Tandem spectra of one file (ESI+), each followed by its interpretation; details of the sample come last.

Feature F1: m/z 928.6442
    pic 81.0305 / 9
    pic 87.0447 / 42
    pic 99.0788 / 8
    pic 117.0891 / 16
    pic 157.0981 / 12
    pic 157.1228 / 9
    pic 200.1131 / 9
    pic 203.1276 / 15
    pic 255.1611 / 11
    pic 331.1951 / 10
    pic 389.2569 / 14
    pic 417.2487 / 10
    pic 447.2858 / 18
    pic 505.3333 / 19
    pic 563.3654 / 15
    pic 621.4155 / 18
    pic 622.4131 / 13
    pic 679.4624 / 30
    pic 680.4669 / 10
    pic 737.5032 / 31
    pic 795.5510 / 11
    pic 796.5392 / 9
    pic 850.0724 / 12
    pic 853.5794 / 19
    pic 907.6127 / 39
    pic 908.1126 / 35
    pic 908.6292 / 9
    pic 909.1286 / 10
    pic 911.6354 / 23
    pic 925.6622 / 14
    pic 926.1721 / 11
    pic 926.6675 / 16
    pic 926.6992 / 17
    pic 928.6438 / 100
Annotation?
Fragments with one fitting formula: 157.1228 C9H17O2+, 87.0447 C4H7O2+. Retention 9.7 min.

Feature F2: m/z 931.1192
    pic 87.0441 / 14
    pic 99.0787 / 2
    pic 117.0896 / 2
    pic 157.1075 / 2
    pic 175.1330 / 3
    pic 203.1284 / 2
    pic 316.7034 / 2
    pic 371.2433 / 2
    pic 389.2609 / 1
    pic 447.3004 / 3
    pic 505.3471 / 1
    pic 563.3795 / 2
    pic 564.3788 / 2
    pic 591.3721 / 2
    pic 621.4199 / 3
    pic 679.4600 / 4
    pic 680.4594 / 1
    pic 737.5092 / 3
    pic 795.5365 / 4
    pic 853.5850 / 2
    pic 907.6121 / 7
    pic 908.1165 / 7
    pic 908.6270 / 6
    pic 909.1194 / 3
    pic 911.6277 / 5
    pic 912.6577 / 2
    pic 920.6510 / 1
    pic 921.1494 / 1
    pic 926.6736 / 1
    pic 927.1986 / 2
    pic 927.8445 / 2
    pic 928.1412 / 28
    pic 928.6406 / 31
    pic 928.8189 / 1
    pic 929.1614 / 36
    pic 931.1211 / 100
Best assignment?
Fragments with one fitting formula: 157.1075 C6H13N4O+, 87.0441 C4H7O2+. Retention 9.7 min.

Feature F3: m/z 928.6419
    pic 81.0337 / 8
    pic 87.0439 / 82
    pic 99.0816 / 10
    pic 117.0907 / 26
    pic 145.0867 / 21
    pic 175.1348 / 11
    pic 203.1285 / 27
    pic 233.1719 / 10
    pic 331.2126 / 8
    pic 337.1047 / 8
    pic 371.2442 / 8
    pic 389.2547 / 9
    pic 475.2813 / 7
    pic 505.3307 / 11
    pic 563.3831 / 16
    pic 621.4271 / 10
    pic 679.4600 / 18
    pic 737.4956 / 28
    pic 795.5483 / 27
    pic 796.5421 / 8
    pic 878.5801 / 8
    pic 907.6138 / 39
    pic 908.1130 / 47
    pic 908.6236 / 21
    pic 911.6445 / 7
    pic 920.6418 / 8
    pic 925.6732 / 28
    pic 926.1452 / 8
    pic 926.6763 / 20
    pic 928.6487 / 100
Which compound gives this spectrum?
Fragments with one fitting formula: 87.0439 C4H7O2+, 81.0337 C5H5O+. Retention 9.7 min.

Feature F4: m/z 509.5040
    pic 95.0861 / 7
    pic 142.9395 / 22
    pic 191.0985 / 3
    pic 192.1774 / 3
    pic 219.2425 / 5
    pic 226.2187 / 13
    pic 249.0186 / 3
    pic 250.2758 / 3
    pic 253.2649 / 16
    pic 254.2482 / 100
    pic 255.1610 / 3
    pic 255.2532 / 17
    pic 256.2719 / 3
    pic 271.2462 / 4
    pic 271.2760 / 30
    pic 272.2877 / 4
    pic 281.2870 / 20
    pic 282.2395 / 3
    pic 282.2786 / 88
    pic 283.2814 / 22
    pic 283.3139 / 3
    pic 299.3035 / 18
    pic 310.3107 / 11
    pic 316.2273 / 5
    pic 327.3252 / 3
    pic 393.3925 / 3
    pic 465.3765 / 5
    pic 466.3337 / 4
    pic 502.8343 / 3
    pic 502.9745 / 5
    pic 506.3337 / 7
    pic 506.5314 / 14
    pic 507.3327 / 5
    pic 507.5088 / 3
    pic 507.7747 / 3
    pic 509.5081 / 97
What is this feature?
Fragments with one fitting formula: 95.0861 C7H11+. Formula candidates: C32H65N2O2+ (score 0.31, explains 37%). Retention 9.7 min.

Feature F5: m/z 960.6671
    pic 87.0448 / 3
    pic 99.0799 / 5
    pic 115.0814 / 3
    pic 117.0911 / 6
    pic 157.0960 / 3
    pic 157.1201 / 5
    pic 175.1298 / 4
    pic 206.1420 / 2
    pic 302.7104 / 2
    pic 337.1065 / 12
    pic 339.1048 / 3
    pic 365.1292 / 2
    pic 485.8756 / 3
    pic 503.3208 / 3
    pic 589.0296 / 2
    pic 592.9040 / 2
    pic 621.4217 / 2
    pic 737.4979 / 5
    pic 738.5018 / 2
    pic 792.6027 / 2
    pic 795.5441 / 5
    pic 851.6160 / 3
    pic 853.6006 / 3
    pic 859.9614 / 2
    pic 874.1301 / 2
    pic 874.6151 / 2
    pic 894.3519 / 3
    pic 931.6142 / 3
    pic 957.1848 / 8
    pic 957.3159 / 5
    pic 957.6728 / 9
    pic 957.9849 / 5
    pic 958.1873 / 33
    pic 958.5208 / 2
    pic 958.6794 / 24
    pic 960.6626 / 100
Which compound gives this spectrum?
Fragments with one fitting formula: 117.0911 C6H13O2+, 87.0448 C4H7O2+. Retention 9.7 min.

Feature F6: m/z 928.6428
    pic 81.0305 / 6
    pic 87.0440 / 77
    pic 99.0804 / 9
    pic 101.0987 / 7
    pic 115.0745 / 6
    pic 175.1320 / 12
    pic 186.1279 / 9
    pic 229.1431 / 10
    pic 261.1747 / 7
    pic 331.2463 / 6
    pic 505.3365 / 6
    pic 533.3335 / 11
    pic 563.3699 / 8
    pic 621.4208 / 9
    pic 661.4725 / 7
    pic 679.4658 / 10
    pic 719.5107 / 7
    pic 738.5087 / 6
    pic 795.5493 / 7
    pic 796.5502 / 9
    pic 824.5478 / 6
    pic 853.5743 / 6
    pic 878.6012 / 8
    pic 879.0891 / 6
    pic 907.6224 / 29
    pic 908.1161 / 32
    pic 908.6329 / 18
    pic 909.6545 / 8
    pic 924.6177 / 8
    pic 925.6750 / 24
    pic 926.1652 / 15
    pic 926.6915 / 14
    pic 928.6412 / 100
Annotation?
Precursor loses HF to 908.6329. Fragments with one fitting formula: 99.0804 C6H11O+, 87.0440 C4H7O2+. Retention 9.7 min.

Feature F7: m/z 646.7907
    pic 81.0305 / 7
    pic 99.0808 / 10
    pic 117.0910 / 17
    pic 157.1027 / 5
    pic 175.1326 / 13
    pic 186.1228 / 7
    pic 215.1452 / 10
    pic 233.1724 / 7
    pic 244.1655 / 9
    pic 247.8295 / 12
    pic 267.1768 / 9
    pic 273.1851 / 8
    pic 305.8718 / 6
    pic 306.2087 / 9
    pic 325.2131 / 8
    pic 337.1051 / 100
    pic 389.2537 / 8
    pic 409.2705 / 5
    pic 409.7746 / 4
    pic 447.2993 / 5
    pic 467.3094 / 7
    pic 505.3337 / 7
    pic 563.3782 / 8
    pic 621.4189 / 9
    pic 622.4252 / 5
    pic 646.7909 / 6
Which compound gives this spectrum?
Fragments with one fitting formula: 117.0910 C6H13O2+, 99.0808 C6H11O+. Retention 9.7 min.

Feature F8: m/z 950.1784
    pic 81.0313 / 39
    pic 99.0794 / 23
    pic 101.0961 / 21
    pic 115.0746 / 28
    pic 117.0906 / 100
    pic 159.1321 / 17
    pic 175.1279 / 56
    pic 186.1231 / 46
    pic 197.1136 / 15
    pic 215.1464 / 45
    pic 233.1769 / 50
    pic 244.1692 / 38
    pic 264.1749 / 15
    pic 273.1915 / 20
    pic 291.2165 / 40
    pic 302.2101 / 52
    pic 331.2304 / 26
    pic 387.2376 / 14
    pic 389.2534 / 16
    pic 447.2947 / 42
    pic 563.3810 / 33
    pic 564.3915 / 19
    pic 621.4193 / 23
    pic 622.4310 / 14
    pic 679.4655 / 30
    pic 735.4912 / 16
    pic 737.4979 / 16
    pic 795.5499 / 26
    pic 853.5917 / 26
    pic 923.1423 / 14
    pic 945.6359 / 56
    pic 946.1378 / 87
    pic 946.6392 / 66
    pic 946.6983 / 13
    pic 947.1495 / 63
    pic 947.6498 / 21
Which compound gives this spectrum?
Fragments with one fitting formula: 101.0961 C6H13O+. Retention 9.8 min.

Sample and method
Sample origin: Homo sapiens
Instrument: maXis
Sample: material: feces
Data set: Danone fermentation study
Tags: fecal, fermentation, fermented foods
Repository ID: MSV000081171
